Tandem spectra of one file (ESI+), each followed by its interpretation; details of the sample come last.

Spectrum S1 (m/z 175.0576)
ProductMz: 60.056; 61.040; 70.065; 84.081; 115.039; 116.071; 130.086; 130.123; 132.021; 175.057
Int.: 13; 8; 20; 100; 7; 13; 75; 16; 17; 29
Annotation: By mass alone: 70.065 C4H8N+. Often a marker: 70.065 (proline immonium); isomers are possible. Retention 17 s.

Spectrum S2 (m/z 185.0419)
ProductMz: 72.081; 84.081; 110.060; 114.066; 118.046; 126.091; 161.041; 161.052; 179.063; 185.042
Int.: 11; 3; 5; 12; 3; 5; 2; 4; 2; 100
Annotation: By mass alone: 114.066 C4H8N3O+. Retention 18 s.

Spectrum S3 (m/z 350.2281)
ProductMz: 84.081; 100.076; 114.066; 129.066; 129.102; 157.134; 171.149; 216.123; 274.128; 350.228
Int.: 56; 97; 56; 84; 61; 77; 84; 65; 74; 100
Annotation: Likely formula C15H31N3O6 ([M+H]+, ion C15H32N3O6+). Retention 19 s.
Fragment ions: 350.228 = precursor; 216.123 = C10H18NO4+; 171.149 = C9H19N2O+; 157.134 = C8H17N2O+; 129.102 = C6H13N2O+; 129.066 = C5H9N2O2+; 114.066 = C4H8N3O+; 100.076 = C5H10NO+; 84.081 = C5H10N+

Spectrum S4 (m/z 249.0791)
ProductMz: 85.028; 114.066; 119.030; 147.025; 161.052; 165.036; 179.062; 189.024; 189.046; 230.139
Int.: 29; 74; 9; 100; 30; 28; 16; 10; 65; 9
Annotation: By mass alone: 85.028 C4H5O2+. Retention 20 s.

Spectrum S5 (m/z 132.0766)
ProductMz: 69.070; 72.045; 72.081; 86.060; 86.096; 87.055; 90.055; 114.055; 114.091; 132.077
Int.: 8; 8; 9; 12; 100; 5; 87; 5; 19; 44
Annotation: Ion formula C4H10N3O2+; adduct and structure open. Retention 20 s.

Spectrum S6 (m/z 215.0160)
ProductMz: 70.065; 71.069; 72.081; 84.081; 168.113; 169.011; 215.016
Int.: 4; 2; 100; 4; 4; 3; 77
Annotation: Tentative composition C6H8NaO7+. The call may need more than this one scan. Much of the strong signal is not assigned to this ion. Retention 20 s.

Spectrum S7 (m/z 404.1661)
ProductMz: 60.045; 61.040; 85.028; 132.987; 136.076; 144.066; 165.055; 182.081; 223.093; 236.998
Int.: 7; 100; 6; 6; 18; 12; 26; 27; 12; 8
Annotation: Candidate ion formulas, none certain: C16H26N3O9+ (96% of fragment height). Assuming C16H26N3O9+: peaks explained: 236.998 C5H5N2O9+, 223.093 C7H15N2O6+, 182.081 C9H12NO3+, 165.055 C9H9O3+, 144.066 C6H10NO3+, 136.076 C8H10NO+, 132.987 C2HN2O5+, 85.028 C4H5O2+, 60.045 C2H6NO+. Retention 22 s.

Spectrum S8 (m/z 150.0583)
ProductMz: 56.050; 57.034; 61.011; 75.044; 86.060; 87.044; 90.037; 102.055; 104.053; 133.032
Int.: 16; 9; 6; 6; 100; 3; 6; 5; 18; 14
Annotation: [M+H]+ of C5H11NO2S; best candidate, uncertain: Methionine, CSCCC(N)C(=O)O. Retention 22 s.
Fragment ions: 133.032 = C5H9O2S+ loss of NH3; 104.053 = C4H10NS+ loss of CH2O2; 102.055 = C4H8NO2+ loss of CH4S; 90.037 = C3H8NS+ loss of C2H4O2; 86.060 = C4H8NO+ loss of CH4OS; 75.044 = C3H7O2+ loss of C2H5NS; 61.011 = C2H5S+ loss of C3H7NO2; 57.034 = C3H5O+ loss of C2H7NOS; 56.050 = C3H6N+ loss of C2H6O2S
Candidates for C5H11NO2S [M+H]+, with the chance of each: Methionine, CSCCC(N)C(=O)O (55%); other (45%)

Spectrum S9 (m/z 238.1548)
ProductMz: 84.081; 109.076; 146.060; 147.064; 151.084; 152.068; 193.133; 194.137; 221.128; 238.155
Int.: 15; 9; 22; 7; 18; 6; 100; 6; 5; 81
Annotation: Likely formula C12H19N3O2 ([M+H]+, ion C12H20N3O2+). Class: Carboxylic acids and derivatives. Retention 22 s.
Fragment ions: 238.155 = precursor; 221.128 = C12H17N2O2+ loss of NH3; 193.133 = C11H17N2O+ loss of CH3NO; 146.060 = C9H8NO+ loss of C3H12N2O; 109.076 = C6H9N2+; 84.081 = C5H10N+
Candidates for C12H19N3O2 [M+H]+, with the chance of each: 2-amino-6-(pyridin-2-ylmethylamino)hexanoic acid, NC(CCCCNCc1ccccn1)C(=O)O (43%); other (57%)

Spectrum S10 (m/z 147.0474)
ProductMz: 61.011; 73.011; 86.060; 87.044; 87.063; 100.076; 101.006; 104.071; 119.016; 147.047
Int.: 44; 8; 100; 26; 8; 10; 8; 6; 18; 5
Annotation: Ion formula C6H11O2S+; adduct and structure open. Another ion of the same compound would help confirm this. Much of the strong signal is not assigned to this ion. Retention 24 s.

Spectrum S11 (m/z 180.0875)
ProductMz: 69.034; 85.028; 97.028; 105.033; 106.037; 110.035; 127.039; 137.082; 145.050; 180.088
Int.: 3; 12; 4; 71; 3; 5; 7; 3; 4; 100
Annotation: Ion formula C7H10N5O+; adduct and structure open. A better scan would help confirm this. Retention 25 s.

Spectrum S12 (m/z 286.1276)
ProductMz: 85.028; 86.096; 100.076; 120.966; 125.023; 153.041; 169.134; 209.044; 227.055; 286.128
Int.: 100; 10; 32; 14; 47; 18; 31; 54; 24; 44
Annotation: Likely formula C13H19NO6 ([M+H]+, ion C13H20NO6+). Retention 25 s.
Fragment ions: 286.128 = precursor; 227.055 = C10H11O6+ loss of C3H9N; 209.044 = C10H9O5+ loss of C3H11NO; 125.023 = C6H5O3+; 100.076 = C5H10NO+; 86.096 = C5H12N+; 85.028 = C4H5O2+
Candidates for C13H19NO6 [M+H]+, with the chance of each: 5-hydroxymethyl-2-furoylcarnitine, C[N+](C)(C)CC(CC(=O)[O-])OC(=O)c1ccc(CO)o1 (51%); C=C(C(=C)C(=O)OC(CC(=O)[O-])C[N+](C)(C)C)C(=O)O (6%); other (43%)

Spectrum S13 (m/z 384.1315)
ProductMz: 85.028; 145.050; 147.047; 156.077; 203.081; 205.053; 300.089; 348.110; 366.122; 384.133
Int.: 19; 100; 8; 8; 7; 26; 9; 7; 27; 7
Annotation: Candidate ion formulas, none certain: C17H23ClN3O5+ (89% of fragment height). Losses from the precursor: H2O to 366.122. By mass alone: 156.077 C6H10N3O2+, 145.050 C6H9O4+, 85.028 C4H5O2+. Retention 26 s.

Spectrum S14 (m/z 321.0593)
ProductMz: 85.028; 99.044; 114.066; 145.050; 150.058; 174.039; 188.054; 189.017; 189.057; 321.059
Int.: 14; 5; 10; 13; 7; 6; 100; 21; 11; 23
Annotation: Candidate ion formulas, none certain: C9H14N4O7P+ (82% of fragment height). Losses from the precursor: C5H8O4 to 189.017. By mass alone: 145.050 C6H9O4+, 114.066 C4H8N3O+, 99.044 C5H7O2+, 85.028 C4H5O2+. Retention 27 s.

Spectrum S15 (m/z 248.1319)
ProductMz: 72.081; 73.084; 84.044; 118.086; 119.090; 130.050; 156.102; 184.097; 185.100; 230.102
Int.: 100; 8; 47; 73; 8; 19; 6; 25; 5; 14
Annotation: [M+H]+ of C10H18N2O5; best candidate, uncertain: gamma-glutamylvaline, CC(C)C(NC(=O)CCC(N)C(=O)O)C(=O)O. Class: Carboxylic acids and derivatives. What was isolated is the M+1 isotope of that ion. Retention 27 s.

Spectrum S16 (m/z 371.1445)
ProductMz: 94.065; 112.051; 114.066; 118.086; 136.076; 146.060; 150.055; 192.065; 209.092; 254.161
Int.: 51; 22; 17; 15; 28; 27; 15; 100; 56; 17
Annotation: [M+H]+ of C16H22N2O8; best candidate, uncertain: NC(CC(=O)c1ccccc1NC1OC(CO)C(O)C(O)C1O)C(=O)O. Class: Organooxygen compounds. Retention 27 s.
Fragment ions: 209.092 = C10H13N2O3+; 192.065 = C10H10NO3+; 150.055 = C8H8NO2+; 146.060 = C9H8NO+; 136.076 = C8H10NO+; 118.086 = C5H12NO2+; 94.065 = C6H8N+
Candidates for C16H22N2O8 [M+H]+, with the chance of each: NC(CC(=O)c1ccccc1NC1OC(CO)C(O)C(O)C1O)C(=O)O (60%); other (40%)

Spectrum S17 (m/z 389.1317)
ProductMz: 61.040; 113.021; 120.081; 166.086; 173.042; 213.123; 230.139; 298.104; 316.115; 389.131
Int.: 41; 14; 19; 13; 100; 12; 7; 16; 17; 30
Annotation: Tentative composition C17H22N2NaO7+. Retention 27 s.
Fragment ions: 389.131 = precursor; 316.115 = C15H19NNaO5+ loss of C2H3NO2; 298.104 = C15H17NNaO4+ loss of C2H5NO3; 230.139 = C11H20NO4+; 213.123 = C10H17N2O3+; 173.042 = C5H10NaO5+; 166.086 = C9H12NO2+; 120.081 = C8H10N+; 113.021 = C3H6NaO3+
Candidates for C17H22N2O7 [M+Na]+, with the chance of each: O=C(O)C1Cc2c([nH]c3ccccc23)C(C(O)C(O)C(O)C(O)CO)N1 (49%); Tryptophan 2-C-mannoside, NC(Cc1c(C2OC(CO)C(O)C(O)C2O)[nH]c2ccccc12)C(=O)O (4%); other (47%)

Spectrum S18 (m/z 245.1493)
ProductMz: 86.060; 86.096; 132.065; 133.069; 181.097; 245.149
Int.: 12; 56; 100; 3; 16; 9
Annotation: [M+H]+ of C11H20N2O4; probably CC(C)CC(N)C(=O)N1CC(O)CC1C(=O)O or a near isomer. Class: Carboxylic acids and derivatives. Retention 28 s.
Fragment ions: 245.149 = precursor; 181.097 = C9H13N2O2+ loss of C2H8O2; 132.065 = C5H10NO3+; 86.096 = C5H12N+; 86.060 = C4H8NO+
Candidates for C11H20N2O4 [M+H]+, with the chance of each: CC(C)CC(N)C(=O)N1CC(O)CC1C(=O)O (70%); isoleucyl-hydroxyproline, CCC(C)C(N)C(=O)N1CC(O)CC1C(=O)O (13%); other (17%)

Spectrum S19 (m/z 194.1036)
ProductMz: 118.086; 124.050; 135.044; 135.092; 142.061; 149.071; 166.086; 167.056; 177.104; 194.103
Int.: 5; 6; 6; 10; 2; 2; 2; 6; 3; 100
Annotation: Likely formula C8H11N5O ([M+H]+, ion C8H12N5O+). Retention 28 s.

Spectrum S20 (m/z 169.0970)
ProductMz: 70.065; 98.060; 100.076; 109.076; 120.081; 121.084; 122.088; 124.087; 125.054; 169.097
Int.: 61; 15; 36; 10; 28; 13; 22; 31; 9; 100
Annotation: Likely formula C8H12N2O2 ([M+H]+, ion C8H13N2O2+). Retention 29 s.
Fragment ions: 169.097 = precursor; 109.076 = C6H9N2+ loss of C2H4O2; 100.076 = C5H10NO+ loss of C3H3NO; 98.060 = C5H8NO+ loss of C3H5NO; 70.065 = C4H8N+ loss of C4H5NO2
Candidates for C8H12N2O2 [M+H]+, with the chance of each: Cyclo(-Ala-Pro), CC1N=C(O)C2CCCN2C1=O (35%); other (65%)

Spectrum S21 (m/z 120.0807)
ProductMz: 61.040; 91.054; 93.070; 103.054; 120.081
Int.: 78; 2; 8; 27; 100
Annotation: Ion formula C8H10N+; adduct and structure open. Retention 29 s.

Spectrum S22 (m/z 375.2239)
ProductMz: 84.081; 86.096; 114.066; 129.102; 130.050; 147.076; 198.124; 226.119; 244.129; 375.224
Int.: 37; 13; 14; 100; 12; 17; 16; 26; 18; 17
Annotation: [M+H]+ of C16H30N4O6; a weak lead is Leu-Lys-Asp, CC(C)CC(N)C(=O)NC(CCCCN)C(=O)NC(CC(=O)O)C(=O)O or something close to it. Retention 30 s.
Fragment ions: 375.224 = precursor; 244.129 = C10H18N3O4+; 226.119 = C10H16N3O3+; 198.124 = C9H16N3O2+; 147.076 = C5H11N2O3+; 130.050 = C5H8NO3+; 129.102 = C6H13N2O+; 114.066 = C4H8N3O+; 86.096 = C5H12N+; 84.081 = C5H10N+

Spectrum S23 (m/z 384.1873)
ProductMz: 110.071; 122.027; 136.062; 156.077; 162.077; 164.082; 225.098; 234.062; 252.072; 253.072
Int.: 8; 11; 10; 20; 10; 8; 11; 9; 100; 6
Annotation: Tentative composition C16H26N5O6+. Retention 31 s.
Fragment ions: 253.072 = C13H9N4O2+; 252.072 = C9H10N5O4+; 225.098 = C9H13N4O3+; 164.082 = C8H10N3O+; 162.077 = C7H8N5+; 156.077 = C6H10N3O2+; 136.062 = C5H6N5+; 110.071 = C5H8N3+

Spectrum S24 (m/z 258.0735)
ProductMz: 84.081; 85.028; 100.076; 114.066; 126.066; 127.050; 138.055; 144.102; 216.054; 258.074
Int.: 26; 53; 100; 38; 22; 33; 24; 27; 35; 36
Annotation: Tentative composition C12H13NNaO4+. Another ion of the same compound would help confirm this. Retention 31 s.

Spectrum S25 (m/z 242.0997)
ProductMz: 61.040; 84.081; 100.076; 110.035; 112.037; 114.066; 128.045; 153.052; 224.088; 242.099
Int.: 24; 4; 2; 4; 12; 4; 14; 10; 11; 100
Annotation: Ion formula C9H17NNaO5+; adduct and structure open. Retention 31 s.

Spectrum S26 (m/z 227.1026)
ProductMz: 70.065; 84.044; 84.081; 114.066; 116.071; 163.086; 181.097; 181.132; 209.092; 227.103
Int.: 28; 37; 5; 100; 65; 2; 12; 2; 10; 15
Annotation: Likely formula C10H14N2O4 ([M+H]+, ion C10H15N2O4+). Class: Carboxylic acids and derivatives. Retention 32 s.
Fragment ions: 227.103 = precursor; 209.092 = C10H13N2O3+ loss of H2O; 181.097 = C9H13N2O2+ loss of CH2O2; 116.071 = C5H10NO2+; 84.081 = C5H10N+; 84.044 = C4H6NO+; 70.065 = C4H8N+

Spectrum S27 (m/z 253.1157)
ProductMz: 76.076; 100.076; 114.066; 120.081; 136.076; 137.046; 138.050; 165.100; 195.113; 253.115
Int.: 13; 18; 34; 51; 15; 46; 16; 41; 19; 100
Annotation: Likely formula C10H18N2O4 ([M+Na]+, ion C10H18N2NaO4+). Retention 32 s.
Fragment ions: 253.115 = precursor; 195.113 = C10H15N2O2+ loss of H3NaO2; 165.100 = C7H14N2NaO+ loss of C3H4O3; 136.076 = C8H10NO+; 120.081 = C8H10N+; 100.076 = C5H10NO+; 76.076 = C3H10NO+
Candidates for C10H18N2O4 [M+Na]+, with the chance of each: N,N'-Diacetyl-lysine, CC(=O)NCCCCC(NC(C)=O)C(=O)O (49%); other (51%)

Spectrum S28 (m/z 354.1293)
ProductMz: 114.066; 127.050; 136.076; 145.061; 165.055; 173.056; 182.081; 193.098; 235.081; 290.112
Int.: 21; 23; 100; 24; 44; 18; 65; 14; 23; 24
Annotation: [M+H]+ of C15H19N3O7; a weak lead is Asp-Gly-Tyr, NC(CC(=O)O)C(=O)NCC(=O)NC(Cc1ccc(O)cc1)C(=O)O or something close to it. Retention 32 s.
Fragment ions: 235.081 = C9H15O7+; 193.098 = C10H13N2O2+; 182.081 = C9H12NO3+; 173.056 = C6H9N2O4+; 165.055 = C9H9O3+; 145.061 = C5H9N2O3+; 136.076 = C8H10NO+; 127.050 = C5H7N2O2+; 114.066 = C4H8N3O+
Candidates for C15H19N3O7 [M+H]+, with the chance of each: Asp-Gly-Tyr, NC(CC(=O)O)C(=O)NCC(=O)NC(Cc1ccc(O)cc1)C(=O)O (58%); Gly-Asp-Tyr, NCC(=O)NC(CC(=O)O)C(=O)NC(Cc1ccc(O)cc1)C(=O)O (4%); other (38%)

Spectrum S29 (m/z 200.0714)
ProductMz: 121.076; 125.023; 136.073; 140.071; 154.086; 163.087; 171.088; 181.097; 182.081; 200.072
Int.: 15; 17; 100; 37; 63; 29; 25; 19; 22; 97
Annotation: Ion formula C7H15NNaO2S+; adduct and structure open. Another ion of the same compound would help confirm this. Retention 32 s.

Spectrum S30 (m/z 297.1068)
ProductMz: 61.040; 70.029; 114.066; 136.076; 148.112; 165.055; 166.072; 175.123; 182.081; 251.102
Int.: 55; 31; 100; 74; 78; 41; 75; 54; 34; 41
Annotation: Tentative composition C13H17N2O6+. A better scan would help confirm this. Retention 33 s.
Fragment ions: 251.102 = C12H15N2O4+ loss of CH2O2; 182.081 = C9H12NO3+; 175.123 = C11H15N2+; 165.055 = C9H9O3+; 148.112 = C10H14N+; 136.076 = C8H10NO+; 70.029 = C3H4NO+
Candidates for C13H16N2O6 [M+H]+, with the chance of each: NC(CC(=O)NC(Cc1ccc(O)cc1)C(=O)O)C(=O)O (38%); Aspartyltyrosine, NC(CC(=O)O)C(=O)NC(Cc1ccc(O)cc1)C(=O)O (6%); other (56%)

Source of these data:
Sample origin: Homo sapiens
MS platform: Q Exactive
Run details: material: urine; clinical group: type 1 diabetes, overweight; method: C18 RP-UHPLC, positive mode, Q Exactive
Dataset: IIN - Seed Urine Data
